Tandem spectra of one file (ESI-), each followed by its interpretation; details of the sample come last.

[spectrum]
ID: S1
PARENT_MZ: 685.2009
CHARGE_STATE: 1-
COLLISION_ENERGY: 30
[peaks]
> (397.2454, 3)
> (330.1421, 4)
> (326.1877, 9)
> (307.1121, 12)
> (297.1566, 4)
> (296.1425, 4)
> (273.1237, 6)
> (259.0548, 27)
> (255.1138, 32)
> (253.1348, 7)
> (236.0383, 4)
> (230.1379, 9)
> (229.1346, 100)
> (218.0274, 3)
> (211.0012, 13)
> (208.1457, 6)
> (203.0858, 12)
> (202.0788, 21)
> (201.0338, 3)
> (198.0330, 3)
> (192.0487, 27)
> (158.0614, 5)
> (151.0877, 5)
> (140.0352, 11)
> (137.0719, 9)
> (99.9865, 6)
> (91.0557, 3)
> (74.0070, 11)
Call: C32H37N4O9S2-; most likely C32H38N4O9S2 as [M-H]-. No structure assigned. It comes off at 3.7 min.
Ranked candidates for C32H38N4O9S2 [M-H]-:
CC1(C)SC(C(NC(=O)Cc2ccccc2)C(=O)N2C(C(NC(=O)Cc3ccccc3)C(=O)O)SC(C)(C)C2C(=O)O)NC1C(=O)O, p=0.28
CC1(C)SC(C(NC(=O)Cc2ccccc2)C(=O)O)NC1C(=O)N1C(C(NC(=O)Cc2ccccc2)C(=O)O)SC(C)(C)C1C(=O)O, p=0.28
something else, p=0.44

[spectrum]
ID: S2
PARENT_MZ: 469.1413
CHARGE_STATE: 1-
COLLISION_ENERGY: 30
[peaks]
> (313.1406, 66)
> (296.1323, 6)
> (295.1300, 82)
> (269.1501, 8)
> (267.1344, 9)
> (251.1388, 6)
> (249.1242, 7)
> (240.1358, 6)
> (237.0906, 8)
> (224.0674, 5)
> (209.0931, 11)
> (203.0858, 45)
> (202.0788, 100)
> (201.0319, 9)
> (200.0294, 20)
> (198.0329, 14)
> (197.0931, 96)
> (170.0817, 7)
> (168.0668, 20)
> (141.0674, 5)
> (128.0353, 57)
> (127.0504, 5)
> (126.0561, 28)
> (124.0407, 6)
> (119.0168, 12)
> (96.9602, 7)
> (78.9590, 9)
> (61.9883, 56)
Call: No confident formula. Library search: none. It comes off at 3.7 min.

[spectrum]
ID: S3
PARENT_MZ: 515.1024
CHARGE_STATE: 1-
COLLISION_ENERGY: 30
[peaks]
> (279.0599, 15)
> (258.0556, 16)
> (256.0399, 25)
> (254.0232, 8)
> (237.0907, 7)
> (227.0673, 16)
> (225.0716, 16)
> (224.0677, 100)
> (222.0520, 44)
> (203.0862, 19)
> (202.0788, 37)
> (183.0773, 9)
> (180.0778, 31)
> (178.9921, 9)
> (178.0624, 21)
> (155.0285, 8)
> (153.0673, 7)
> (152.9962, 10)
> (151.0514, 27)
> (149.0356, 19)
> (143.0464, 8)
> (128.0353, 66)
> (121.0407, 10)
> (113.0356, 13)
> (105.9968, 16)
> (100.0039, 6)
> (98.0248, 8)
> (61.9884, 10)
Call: C18H23N6O8S2-; most likely C18H24N6O8S2 as [M-H]-. No structure assigned. It comes off at 3.7 min.
Ranked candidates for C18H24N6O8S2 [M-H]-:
N#CCCC(=O)NC(CSSCC(NC(=O)CCC#N)C(=O)NCC(=O)O)C(=O)NCC(=O)O (in silico), p=0.13
something else, p=0.87

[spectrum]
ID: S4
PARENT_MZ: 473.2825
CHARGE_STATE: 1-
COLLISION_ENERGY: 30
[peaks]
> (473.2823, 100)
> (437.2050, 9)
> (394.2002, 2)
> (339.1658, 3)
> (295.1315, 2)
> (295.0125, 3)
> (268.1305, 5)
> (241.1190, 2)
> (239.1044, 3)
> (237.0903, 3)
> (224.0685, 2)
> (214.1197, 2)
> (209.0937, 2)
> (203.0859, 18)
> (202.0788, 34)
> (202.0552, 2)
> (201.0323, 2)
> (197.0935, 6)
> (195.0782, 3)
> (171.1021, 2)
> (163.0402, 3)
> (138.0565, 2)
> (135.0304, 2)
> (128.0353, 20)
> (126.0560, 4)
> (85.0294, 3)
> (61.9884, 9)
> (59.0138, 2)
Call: No confident formula. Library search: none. The spectrum may be mixed. It comes off at 3.7 min.

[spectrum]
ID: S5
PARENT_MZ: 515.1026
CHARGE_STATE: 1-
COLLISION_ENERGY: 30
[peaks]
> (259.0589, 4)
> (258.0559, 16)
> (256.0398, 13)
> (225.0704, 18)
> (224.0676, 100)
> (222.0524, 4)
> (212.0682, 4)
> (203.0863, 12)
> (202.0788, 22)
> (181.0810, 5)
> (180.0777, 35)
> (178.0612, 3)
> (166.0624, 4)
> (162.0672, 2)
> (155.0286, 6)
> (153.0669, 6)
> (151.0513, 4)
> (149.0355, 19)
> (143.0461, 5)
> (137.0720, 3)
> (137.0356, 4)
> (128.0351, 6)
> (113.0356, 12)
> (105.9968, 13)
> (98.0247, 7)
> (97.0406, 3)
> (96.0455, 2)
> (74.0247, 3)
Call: C18H23N6O8S2-; most likely C18H24N6O8S2 as [M-H]-. No structure assigned. It comes off at 3.7 min.
Ranked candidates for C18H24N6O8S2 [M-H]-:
N#CCCC(=O)NC(CSSCC(NC(=O)CCC#N)C(=O)NCC(=O)O)C(=O)NCC(=O)O (in silico), p=0.13
something else, p=0.87

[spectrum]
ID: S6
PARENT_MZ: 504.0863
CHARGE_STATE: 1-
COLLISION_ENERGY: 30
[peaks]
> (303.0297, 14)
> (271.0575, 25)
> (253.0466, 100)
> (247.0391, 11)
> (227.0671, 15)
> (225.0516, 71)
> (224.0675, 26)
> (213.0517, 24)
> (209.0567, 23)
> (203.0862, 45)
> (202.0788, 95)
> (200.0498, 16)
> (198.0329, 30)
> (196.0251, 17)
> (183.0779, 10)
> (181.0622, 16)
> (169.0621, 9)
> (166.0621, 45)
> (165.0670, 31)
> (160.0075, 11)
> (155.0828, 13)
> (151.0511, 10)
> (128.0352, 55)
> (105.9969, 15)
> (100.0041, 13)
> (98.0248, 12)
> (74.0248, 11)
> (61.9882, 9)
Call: No confident formula. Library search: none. It comes off at 3.7 min.

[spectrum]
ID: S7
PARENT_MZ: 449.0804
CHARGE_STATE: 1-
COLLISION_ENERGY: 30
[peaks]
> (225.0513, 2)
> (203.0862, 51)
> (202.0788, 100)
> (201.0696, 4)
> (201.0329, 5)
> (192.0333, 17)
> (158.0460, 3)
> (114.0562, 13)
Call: No confident formula. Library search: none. The spectrum may be mixed. It comes off at 3.7 min.

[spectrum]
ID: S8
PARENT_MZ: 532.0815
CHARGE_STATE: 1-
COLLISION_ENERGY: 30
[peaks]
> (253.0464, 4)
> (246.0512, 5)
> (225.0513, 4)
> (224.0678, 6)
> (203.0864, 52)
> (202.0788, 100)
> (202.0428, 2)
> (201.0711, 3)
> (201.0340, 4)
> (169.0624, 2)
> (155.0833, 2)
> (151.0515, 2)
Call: Candidate ion formulas, none certain: C15H23N3O16P- (94% of fragment height). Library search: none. It comes off at 3.7 min.

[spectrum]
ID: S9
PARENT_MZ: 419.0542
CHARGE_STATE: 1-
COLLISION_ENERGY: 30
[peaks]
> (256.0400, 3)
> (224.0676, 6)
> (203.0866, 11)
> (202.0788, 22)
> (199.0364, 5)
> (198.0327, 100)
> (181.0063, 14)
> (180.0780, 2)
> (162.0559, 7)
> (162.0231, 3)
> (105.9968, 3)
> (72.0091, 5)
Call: No confident formula. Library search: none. It comes off at 3.7 min.

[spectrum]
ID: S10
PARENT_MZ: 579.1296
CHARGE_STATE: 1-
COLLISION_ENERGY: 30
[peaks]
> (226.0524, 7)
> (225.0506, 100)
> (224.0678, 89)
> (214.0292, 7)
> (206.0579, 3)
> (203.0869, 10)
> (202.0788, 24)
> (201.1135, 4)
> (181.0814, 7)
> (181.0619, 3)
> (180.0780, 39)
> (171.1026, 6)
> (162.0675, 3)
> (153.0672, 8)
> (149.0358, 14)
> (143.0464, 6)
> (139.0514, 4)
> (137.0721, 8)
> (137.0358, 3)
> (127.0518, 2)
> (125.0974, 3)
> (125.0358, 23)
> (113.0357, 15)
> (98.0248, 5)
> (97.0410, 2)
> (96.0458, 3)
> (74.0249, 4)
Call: No confident formula. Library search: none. It comes off at 3.8 min.

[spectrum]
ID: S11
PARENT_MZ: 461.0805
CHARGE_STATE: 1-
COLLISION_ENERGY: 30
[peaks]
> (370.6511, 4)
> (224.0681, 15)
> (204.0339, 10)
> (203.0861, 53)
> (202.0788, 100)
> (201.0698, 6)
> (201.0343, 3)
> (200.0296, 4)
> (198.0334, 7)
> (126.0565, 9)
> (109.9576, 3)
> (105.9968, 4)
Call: Candidate ion formulas, none certain: C24H17N2O6S- (85% of fragment height). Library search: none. It comes off at 3.8 min.

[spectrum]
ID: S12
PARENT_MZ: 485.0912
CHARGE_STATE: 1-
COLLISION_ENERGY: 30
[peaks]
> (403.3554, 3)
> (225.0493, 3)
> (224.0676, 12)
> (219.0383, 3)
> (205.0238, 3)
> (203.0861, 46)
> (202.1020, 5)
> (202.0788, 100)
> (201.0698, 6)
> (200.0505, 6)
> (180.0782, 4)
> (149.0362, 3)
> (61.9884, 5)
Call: Candidate ion formulas, none certain: C23H16F3N4O3S- (96% of fragment height). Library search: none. It comes off at 3.8 min.

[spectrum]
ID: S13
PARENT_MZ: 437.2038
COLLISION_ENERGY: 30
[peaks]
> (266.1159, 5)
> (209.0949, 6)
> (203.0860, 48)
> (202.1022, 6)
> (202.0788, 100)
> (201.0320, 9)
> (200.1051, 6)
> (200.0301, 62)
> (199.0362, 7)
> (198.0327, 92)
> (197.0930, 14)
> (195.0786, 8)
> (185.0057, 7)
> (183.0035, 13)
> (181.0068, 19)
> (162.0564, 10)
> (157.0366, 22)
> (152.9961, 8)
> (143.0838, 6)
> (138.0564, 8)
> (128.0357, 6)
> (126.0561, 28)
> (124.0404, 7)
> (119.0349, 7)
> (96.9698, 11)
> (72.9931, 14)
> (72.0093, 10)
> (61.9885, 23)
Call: No confident formula. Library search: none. The spectrum may be mixed. It comes off at 3.8 min.

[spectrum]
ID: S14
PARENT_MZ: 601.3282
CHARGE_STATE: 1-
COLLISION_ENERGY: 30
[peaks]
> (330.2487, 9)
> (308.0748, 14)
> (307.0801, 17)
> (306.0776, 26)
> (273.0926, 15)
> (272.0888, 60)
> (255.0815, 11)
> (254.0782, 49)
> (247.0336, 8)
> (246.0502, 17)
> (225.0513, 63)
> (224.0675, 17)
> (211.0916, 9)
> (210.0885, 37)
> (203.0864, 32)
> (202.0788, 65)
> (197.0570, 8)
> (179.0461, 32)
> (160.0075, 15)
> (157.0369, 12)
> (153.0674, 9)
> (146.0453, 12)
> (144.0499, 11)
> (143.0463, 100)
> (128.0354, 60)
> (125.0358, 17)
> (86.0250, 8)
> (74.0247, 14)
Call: No confident formula. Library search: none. It comes off at 3.8 min.

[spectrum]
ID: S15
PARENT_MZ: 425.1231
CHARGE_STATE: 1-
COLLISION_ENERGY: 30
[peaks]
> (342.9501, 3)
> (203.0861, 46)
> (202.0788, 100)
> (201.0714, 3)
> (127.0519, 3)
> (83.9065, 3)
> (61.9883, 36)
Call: Candidate ion formulas, none certain: C17H22N4O7P- (89% of fragment height). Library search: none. It comes off at 3.8 min.

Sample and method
Mass spectrometer: Thermo Orbitrap Exploris 120
Run type: pooled QC
Sample: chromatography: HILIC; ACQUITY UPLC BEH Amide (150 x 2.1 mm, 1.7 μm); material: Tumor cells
Project: Comparative Untargeted Metabolomics of TIGAR-Knockout and Control HT29 CL.16E Cells
Repository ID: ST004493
